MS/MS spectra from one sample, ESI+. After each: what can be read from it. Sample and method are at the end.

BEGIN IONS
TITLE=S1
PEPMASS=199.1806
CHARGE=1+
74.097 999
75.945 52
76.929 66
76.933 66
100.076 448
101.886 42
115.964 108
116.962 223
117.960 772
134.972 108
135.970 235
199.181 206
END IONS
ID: C11H23N2O+; most likely C11H22N2O as [M+H]+. No structure assigned. Likely class: Organic carbonic acids and derivatives. RT 456 s.
Assigned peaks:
- 74.097: C4H12N+
- 100.076: C5H10NO+ (C6H13N lost)
- 199.181: C11H23N2O+ precursor
Chance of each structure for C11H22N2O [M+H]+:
- 3-cyclohexyl-1,1-diethylurea, CCN(CC)C(=O)NC1CCCCC1 (0.49)
- other (0.51)

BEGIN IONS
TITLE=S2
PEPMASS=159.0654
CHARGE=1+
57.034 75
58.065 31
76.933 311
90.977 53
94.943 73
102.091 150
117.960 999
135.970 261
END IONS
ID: Reads as inorganic or metal-containing ion. RT 456 s.

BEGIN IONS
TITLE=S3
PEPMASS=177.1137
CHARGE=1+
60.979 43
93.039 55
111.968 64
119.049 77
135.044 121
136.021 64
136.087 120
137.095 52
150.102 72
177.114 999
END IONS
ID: The ion is C9H13N4+. A better scan would help confirm this. RT 484 s.

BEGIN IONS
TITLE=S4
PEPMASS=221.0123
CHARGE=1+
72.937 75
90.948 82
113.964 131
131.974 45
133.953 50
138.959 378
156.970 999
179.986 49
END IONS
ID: Reads as inorganic or metal-containing ion. RT 491 s.

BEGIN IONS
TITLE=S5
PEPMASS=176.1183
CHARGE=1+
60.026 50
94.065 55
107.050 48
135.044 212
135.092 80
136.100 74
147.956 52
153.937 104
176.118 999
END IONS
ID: Best ion formula, uncertain: C10H14N3+. This spectrum alone may not be enough to confirm it. RT 497 s.

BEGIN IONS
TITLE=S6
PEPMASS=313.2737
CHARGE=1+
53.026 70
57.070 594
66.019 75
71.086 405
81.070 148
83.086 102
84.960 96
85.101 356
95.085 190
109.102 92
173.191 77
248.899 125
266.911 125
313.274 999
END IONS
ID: Probably MG 16:0, C19H38O4, as [M+H-H2O]+. RT 466 s.
Assigned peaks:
- 57.070: C4H9+
- 71.086: C5H11+
- 81.070: C6H9+
- 83.086: C6H11+
- 85.101: C6H13+
- 95.085: C7H11+
- 109.102: C8H13+
- 313.274: C19H37O3+ precursor

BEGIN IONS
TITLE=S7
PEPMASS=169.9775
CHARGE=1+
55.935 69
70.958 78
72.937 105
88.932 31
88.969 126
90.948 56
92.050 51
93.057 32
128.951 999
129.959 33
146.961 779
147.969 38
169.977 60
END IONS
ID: Reads as inorganic or metal-containing ion. RT 489 s.

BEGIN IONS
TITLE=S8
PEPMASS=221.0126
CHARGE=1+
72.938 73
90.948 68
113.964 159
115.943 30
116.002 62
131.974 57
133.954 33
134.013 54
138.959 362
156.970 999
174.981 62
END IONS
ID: Reads as inorganic or metal-containing ion. RT 461 s.

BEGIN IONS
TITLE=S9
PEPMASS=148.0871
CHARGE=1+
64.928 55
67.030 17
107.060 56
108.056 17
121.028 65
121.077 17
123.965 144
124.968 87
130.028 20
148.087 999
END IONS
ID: Best ion formula, uncertain: C8H10N3+. RT 489 s.

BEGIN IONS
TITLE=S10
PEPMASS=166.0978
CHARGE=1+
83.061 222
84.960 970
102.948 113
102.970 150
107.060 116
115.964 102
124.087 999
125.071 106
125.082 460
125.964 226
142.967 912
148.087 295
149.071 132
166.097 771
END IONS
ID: C8H12N3O+; most likely C8H11N3O as [M+H]+. No structure assigned. RT 486 s.

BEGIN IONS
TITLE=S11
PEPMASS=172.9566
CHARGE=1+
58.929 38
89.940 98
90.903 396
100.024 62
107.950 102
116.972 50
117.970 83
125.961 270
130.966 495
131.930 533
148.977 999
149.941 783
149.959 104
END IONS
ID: Reads as inorganic or metal-containing ion. RT 481 s.

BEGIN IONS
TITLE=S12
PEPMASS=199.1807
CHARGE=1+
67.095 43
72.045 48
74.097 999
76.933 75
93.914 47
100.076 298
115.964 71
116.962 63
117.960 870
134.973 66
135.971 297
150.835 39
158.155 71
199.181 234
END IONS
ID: C11H23N2O+; most likely C11H22N2O as [M+H]+. No structure assigned. Likely class: Organic carbonic acids and derivatives. RT 486 s.
Assigned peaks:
- 72.045: C3H6NO+
- 74.097: C4H12N+
- 100.076: C5H10NO+ (C6H13N lost)
- 158.155: C9H20NO+ (C2H3N lost)
- 199.181: C11H23N2O+ precursor
Chance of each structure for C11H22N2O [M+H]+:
- 3-cyclohexyl-1,1-diethylurea, CCN(CC)C(=O)NC1CCCCC1 (0.49)
- other (0.51)

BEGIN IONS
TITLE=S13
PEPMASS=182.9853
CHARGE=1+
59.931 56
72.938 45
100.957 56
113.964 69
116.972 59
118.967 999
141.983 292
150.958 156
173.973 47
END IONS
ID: Reads as inorganic or metal-containing ion. RT 490 s.

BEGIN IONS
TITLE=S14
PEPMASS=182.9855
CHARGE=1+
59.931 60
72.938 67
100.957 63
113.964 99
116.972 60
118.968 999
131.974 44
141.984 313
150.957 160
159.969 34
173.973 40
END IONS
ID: Reads as inorganic or metal-containing ion. RT 459 s.

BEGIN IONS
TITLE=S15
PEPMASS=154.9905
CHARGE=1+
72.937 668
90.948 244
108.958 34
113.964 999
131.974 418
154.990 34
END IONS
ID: Reads as inorganic or metal-containing ion. RT 463 s.

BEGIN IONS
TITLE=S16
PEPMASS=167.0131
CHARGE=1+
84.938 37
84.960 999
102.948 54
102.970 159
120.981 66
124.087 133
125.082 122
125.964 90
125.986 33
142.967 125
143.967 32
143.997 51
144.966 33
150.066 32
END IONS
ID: Reads as inorganic or metal-containing ion. RT 458 s.

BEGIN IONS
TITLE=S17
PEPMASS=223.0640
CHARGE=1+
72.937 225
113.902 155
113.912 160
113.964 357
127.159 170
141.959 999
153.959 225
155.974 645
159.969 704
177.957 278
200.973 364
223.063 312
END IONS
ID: Reads as inorganic or metal-containing ion. RT 496 s.

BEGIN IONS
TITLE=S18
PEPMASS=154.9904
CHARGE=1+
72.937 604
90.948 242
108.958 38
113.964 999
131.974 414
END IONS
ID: Reads as inorganic or metal-containing ion. RT 494 s.

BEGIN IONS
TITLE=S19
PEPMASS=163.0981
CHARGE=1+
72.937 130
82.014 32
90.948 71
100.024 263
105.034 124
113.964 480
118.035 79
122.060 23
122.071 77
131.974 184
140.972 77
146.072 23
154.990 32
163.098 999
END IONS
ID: Best ion formula, uncertain: C8H11N4+. This spectrum alone may not be enough to confirm it. RT 473 s.

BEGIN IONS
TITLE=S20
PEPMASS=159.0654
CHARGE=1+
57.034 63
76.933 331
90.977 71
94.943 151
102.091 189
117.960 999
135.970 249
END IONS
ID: Reads as inorganic or metal-containing ion. RT 487 s.

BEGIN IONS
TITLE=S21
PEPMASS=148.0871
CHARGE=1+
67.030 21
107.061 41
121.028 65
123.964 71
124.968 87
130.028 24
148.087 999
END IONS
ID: Best ion formula, uncertain: C8H10N3+. A better scan would help confirm this. RT 459 s.

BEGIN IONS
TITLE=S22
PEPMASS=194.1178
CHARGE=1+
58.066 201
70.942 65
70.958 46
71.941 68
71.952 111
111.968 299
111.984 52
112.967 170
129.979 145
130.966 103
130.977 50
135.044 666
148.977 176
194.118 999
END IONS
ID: C11H16NO2+; most likely C11H16NO2 as [M]+. No structure assigned. RT 489 s.

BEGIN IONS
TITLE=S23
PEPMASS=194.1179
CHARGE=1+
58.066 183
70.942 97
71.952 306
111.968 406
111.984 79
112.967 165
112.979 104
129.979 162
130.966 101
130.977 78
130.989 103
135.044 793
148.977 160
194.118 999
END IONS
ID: C11H16NO2+; most likely C11H16NO2 as [M]+. No structure assigned. RT 459 s.

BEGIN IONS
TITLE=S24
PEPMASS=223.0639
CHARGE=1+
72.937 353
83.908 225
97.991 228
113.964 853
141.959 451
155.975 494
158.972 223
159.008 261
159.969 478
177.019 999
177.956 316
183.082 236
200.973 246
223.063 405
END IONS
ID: Reads as inorganic or metal-containing ion. RT 454 s.

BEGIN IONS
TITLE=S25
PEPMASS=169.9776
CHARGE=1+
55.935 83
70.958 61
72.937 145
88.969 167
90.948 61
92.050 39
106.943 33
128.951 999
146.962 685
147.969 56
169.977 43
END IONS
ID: Reads as inorganic or metal-containing ion. RT 458 s.

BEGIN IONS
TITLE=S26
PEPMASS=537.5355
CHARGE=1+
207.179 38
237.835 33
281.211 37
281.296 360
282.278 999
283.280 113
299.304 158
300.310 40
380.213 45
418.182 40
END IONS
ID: The ion is C34H69N2O2+. A better scan would help confirm this. RT 477 s.

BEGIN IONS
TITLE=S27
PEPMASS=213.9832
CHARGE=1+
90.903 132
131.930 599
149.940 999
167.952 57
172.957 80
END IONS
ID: Reads as inorganic or metal-containing ion. RT 477 s.

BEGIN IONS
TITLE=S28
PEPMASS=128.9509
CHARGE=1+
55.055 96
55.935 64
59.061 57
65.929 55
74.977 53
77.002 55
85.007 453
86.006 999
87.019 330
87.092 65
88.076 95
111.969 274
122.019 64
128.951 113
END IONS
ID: Reads as inorganic or metal-containing ion. A better scan would help confirm this. RT 453 s.

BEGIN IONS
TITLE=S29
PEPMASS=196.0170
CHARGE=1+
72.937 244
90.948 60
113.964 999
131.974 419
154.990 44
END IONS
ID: Reads as inorganic or metal-containing ion. RT 483 s.

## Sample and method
Instrument: Q Exactive
Preparation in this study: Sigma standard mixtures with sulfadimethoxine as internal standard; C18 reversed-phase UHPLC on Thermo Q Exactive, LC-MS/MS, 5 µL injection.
Run type: standard
Method: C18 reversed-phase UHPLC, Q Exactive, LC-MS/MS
Material: Sigma chemical standard mixture
Project: ONR - Primary - Standards
